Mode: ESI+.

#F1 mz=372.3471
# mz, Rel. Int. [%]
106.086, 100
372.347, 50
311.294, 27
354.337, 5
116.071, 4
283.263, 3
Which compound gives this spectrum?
Tentatively N,N-bis(2-hydroxyethyl)octadecanamide, CCCCCCCCCCCCCCCCCC(=O)N(CCO)CCO or a related isomer (C22H45NO3, [M+H]+). Class: Fatty Acyls. Retention 1744 s.
Structure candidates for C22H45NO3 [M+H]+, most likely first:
  N,N-bis(2-hydroxyethyl)octadecanamide, CCCCCCCCCCCCCCCCCC(=O)N(CCO)CCO 41%
  not listed 59%
Peak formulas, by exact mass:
  372.347: precursor
  354.337: C22H44NO2+
  311.294: C20H39O2+
  106.086: C4H12NO2+

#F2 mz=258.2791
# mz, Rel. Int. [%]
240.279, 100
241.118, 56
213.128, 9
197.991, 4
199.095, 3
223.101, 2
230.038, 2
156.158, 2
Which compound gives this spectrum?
Ion formula probably C16H36NO+. Retention 1654 s.

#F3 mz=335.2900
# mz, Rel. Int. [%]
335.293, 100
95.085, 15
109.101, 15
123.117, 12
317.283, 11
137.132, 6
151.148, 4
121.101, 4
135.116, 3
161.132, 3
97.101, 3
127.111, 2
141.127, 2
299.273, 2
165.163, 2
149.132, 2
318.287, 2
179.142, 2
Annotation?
Fragments with one fitting formula: 135.116 C10H15+, 123.117 C9H15+, 121.101 C9H13+, 109.101 C8H13+, 97.101 C7H13+, 95.085 C7H11+. Ranked ion formulas (unconfirmed): C17H39N2O4+ 0.38; C20H40NaO2+ 0.08. Retention 1348 s.

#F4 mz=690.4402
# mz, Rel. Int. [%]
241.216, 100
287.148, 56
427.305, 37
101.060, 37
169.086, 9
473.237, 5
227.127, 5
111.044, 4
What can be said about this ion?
Ranked ion formulas (unconfirmed): C35H64NO12+ 0.20. Retention 1505 s.

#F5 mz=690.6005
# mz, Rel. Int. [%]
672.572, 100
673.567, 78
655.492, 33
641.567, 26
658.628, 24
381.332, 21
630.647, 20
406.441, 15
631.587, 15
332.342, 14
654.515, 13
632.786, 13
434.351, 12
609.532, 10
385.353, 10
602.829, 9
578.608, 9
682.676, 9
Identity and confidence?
Ion formula probably C43H80NO5+. Retention 1980 s.

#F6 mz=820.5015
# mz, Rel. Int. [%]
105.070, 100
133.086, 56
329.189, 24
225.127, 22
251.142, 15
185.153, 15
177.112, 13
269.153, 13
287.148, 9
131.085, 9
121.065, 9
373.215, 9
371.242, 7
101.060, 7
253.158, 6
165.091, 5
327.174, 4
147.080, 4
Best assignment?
Fragments with one fitting formula: 131.085 C10H11+, 105.070 C8H9+. Retention 1149 s.

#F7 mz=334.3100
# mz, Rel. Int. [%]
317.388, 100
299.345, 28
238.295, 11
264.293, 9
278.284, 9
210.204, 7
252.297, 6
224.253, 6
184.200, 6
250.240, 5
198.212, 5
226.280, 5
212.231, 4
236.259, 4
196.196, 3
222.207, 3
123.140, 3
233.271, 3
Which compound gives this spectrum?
Ion formula probably C22H40NO+. Some main peaks are unassigned, so the spectrum may be mixed. Retention 1807 s.

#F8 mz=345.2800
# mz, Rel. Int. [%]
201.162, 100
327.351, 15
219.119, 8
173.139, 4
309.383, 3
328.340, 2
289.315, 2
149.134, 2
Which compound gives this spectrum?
Ion formula probably C23H37O2+. A better scan would help confirm this. Retention 1845 s.
Peak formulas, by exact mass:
  201.162: C15H21+

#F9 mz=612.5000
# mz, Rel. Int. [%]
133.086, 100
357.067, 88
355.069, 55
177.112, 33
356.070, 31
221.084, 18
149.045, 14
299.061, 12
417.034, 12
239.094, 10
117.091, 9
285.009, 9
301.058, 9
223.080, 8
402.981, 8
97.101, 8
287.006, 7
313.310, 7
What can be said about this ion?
Ion C32H70NO9+, likely [M+NH4]+ of C32H66O9; structure open. Retention 1763 s.

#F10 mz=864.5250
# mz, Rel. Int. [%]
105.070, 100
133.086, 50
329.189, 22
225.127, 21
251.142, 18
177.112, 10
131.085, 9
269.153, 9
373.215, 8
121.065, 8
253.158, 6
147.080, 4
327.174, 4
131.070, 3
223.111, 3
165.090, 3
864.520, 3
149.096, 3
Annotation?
Fragments with one fitting formula: 131.085 C10H11+, 105.070 C8H9+. Retention 1126 s.

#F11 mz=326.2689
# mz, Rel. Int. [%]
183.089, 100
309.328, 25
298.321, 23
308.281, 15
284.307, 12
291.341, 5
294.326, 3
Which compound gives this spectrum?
Ranked ion formulas (unconfirmed): C19H36NO3+ 0.12. Retention 1180 s.

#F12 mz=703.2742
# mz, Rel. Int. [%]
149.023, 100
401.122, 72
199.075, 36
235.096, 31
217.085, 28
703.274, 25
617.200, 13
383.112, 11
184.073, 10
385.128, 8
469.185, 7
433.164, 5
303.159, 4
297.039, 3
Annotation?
Ranked ion formulas (unconfirmed): C39H43O12+ 0.16. Retention 1358 s.

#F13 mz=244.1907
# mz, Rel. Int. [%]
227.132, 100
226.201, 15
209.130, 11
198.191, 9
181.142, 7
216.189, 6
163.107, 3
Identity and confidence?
Ion formula probably C13H26NO3+. A better scan would help confirm this. Some main peaks are unassigned, so the spectrum may be mixed. Retention 1709 s.

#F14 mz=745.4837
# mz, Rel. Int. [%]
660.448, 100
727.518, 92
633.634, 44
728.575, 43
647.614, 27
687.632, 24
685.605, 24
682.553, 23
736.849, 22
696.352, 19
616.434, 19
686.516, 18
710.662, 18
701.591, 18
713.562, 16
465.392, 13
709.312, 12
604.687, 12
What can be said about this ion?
Ion formula probably C38H69N2O12+. This ion alone may not settle the call. Retention 1556 s.

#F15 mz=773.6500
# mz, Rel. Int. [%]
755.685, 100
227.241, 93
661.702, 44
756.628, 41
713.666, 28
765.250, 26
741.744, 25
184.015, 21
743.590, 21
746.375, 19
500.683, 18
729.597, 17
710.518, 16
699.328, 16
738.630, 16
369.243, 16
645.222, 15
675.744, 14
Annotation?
Ion formula probably C44H90N2O6P+. A better scan would help confirm this. Some main peaks are unassigned, so the spectrum may be mixed. Retention 1715 s.

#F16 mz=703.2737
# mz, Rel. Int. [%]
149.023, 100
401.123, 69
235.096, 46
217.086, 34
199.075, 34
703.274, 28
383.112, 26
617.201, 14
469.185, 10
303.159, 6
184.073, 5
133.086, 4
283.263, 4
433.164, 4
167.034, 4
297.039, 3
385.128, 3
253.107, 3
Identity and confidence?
Ranked ion formulas (unconfirmed): C39H43O12+ 0.16. Retention 1238 s.

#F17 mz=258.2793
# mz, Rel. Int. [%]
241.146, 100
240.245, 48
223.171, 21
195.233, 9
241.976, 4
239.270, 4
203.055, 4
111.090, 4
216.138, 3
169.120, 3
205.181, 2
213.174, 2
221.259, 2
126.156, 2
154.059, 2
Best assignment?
Ion formula probably C16H36NO+. Retention 1800 s.

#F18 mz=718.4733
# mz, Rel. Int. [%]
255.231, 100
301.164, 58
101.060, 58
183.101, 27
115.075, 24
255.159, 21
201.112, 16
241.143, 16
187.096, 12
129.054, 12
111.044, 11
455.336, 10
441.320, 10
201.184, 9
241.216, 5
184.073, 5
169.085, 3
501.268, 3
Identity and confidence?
Ion C37H68NO12+, likely [M+NH4]+ of C37H64O12; structure open. Retention 1683 s.
Peak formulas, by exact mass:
  455.336: C26H47O6+
  441.320: C25H45O6+
  301.164: C15H25O6+
  255.231: C16H31O2+
  255.159: C14H23O4+
  241.216: C15H29O2+
  241.143: C13H21O4+
  201.184: C12H25O2+
  201.112: C10H17O4+
  187.096: C9H15O4+
  183.101: C10H15O3+
  129.054: C6H9O3+
  115.075: C6H11O2+
  111.044: C6H7O2+
  101.060: C5H9O2+

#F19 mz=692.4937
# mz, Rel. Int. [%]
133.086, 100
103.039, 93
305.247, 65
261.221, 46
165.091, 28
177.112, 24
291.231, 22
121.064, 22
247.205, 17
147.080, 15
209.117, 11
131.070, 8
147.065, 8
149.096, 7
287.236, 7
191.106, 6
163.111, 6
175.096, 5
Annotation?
Ion C36H70NO11+, likely [M+NH4]+ of C36H66O11; structure open. Retention 1122 s.
Structure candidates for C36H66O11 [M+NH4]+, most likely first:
  CCCCCCCCCCc1ccc(OCCOCCOCCOCCOCCOCCOCCOCCOCCOCCO)cc1 (in silico) 19%
  CCCCCCCCCCc1ccccc1OCCOCCOCCOCCOCCOCCOCCOCCOCCOCCO 4%
  not listed 77%
Peak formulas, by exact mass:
  305.247: C20H33O2+
  291.231: C19H31O2+
  287.236: C20H31O+
  261.221: C18H29O+
  247.205: C17H27O+
  209.117: C12H17O3+
  191.106: C12H15O2+
  177.112: C8H17O4+
  175.096: C8H15O4+
  165.091: C10H13O2+
  163.111: C11H15O+
  149.096: C10H13O+
  147.080: C10H11O+
  147.065: C6H11O4+
  133.086: C6H13O3+
  131.070: C6H11O3+
  121.064: C8H9O+
  103.039: C4H7O3+

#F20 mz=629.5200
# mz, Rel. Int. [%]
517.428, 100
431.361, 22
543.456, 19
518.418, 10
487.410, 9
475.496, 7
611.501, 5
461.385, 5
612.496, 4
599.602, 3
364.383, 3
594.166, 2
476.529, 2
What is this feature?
Ranked ion formulas (unconfirmed): C34H69N4O6+ 0.31; C39H69N2O4+ 0.09. Retention 2174 s.

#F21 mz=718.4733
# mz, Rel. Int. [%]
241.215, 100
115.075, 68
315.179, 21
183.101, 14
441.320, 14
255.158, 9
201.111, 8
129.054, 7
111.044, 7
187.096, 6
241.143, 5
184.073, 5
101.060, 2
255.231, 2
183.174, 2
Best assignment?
Ranked ion formulas (unconfirmed): C37H68NO12+ 0.16. Retention 1619 s.

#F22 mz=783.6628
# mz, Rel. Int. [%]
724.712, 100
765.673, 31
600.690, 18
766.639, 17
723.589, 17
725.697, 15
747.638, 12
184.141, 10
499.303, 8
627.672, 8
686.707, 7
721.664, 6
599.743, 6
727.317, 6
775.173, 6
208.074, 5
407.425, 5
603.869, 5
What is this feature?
Mass differences fit NH3 to 766.639, 2 H2O to 747.638. Retention 1990 s.

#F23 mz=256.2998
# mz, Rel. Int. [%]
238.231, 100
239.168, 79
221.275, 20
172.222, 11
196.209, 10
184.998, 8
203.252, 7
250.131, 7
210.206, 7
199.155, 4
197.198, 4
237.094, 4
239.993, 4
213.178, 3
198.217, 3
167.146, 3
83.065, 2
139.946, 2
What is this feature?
Ion formula probably C17H38N+. Some main peaks are unassigned, so the spectrum may be mixed. Retention 1898 s.

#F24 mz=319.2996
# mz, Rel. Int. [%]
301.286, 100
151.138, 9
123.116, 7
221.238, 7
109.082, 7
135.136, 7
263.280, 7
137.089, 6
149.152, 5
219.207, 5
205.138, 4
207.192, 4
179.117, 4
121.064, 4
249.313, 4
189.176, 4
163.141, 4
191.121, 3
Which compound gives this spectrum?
Ion formula probably C22H39O+. Retention 1357 s.

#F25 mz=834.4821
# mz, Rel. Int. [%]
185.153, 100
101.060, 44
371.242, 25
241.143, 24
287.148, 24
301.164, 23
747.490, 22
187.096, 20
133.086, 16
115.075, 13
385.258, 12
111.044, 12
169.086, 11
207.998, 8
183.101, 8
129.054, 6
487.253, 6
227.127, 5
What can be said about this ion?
Ion formula probably C41H72NO16+. Retention 1190 s.
Peak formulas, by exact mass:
  747.490: C39H71O13+
  487.253: C24H39O10+
  385.258: C21H37O6+
  371.242: C20H35O6+
  301.164: C15H25O6+
  287.148: C14H23O6+
  241.143: C13H21O4+
  227.127: C12H19O4+
  187.096: C9H15O4+
  185.153: C11H21O2+
  183.101: C10H15O3+
  169.086: C9H13O3+
  133.086: C6H13O3+
  129.054: C6H9O3+
  115.075: C6H11O2+
  111.044: C6H7O2+
  101.060: C5H9O2+

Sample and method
Sample origin: Homo sapiens
Instrument: LTQ Orbitrap Velos
Preparation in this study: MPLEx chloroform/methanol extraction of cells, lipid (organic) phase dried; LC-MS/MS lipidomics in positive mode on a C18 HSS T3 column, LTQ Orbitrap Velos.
Material: primary lung fibroblasts
Treatment: icMERS-CoV infection
Method: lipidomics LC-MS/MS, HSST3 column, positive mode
Time: 12 h
Project: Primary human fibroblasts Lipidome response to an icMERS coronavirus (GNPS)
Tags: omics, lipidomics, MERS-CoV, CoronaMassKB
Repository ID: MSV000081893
